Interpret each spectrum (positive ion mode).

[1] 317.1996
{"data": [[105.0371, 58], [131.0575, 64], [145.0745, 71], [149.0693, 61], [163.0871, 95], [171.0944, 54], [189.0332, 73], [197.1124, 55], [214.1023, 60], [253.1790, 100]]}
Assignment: No formula scored well. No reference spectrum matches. Retention time: 3.8 min.

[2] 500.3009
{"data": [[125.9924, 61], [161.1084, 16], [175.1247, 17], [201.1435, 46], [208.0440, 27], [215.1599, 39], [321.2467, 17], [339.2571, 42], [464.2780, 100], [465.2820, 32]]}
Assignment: Mass differences fit 2 H2O to 464.2780. No formula scored well. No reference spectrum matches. Retention time: 3.9 min.

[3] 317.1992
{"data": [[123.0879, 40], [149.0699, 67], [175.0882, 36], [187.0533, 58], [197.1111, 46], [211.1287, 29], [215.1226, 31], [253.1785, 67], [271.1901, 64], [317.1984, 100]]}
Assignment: No formula scored well. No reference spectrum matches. Retention time: 4.1 min.

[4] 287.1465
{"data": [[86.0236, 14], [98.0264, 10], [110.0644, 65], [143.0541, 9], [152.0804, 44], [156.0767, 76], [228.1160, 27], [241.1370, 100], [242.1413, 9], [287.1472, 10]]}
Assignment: By mass alone: 156.0767 C6H10N3O2+, 86.0236 C3H4NO2+. No formula scored well. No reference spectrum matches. Retention time: 0.4 min.

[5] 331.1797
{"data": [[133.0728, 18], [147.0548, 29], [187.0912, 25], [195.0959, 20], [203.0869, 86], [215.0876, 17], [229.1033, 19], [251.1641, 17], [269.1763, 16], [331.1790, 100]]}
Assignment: By mass alone: 147.0548 C8H7N2O+. No formula scored well. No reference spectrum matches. Retention time: 4.1 min.

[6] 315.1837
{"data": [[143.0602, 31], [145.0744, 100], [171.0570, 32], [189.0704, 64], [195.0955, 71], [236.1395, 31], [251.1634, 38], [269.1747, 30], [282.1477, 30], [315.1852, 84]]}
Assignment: By mass alone: 143.0602 C9H7N2+. No formula scored well. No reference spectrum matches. Retention time: 3.9 min.

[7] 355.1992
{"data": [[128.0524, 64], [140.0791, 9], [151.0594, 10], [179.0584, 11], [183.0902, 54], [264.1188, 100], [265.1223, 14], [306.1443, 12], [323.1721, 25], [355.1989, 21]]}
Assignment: Mass differences fit CH4O to 323.1721. No formula scored well. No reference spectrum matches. Retention time: 0.7 min.

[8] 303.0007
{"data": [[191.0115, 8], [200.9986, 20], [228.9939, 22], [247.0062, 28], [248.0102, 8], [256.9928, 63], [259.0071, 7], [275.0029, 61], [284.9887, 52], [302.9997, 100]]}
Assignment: Likely iron adduct ion: FeC13H13NO2S+. Confidence 0.78. Retention time: 3.0 min.

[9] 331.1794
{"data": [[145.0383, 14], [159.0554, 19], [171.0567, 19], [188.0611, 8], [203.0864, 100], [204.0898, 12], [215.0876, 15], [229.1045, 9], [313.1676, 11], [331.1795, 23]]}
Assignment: Mass differences fit H2O to 313.1676. No formula scored well. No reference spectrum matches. Retention time: 4.0 min.

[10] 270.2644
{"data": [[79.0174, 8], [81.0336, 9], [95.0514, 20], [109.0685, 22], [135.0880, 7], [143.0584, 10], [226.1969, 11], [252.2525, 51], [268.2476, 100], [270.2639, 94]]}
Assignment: Mass differences fit H2O to 252.2525. No formula scored well. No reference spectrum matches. Retention time: 3.8 min.

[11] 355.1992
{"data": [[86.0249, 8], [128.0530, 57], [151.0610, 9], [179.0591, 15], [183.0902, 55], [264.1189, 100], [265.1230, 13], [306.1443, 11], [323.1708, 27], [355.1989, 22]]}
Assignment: By mass alone: 151.0610 C6H7N4O+. No formula scored well. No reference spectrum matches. Retention time: 0.8 min.

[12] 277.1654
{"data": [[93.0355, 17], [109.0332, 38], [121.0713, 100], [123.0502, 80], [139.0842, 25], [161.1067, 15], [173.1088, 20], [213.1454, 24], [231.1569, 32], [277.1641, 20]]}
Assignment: No formula scored well. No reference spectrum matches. Retention time: 4.0 min.

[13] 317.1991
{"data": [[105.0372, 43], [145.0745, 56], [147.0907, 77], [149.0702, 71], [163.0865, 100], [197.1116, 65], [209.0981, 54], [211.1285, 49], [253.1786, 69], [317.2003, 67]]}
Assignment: No formula scored well. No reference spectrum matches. Retention time: 3.7 min.

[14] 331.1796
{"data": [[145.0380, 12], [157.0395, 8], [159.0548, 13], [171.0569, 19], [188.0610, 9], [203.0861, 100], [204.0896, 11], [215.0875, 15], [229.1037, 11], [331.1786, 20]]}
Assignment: By mass alone: 159.0548 C9H7N2O+. No formula scored well. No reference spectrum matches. Retention time: 4.0 min.

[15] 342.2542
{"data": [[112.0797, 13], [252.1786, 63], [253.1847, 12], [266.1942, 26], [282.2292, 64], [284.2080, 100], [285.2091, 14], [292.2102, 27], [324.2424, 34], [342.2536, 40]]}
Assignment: Mass differences fit H2O to 324.2424. No formula scored well. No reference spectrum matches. Retention time: 3.6 min.

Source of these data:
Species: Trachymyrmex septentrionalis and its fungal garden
Instrument: impact HD
Extract: dichloromethane:methanol 2:1
Latitude and longitude as deposited: 34.69 N, 78.62 W
Material: fungus garden
Dataset: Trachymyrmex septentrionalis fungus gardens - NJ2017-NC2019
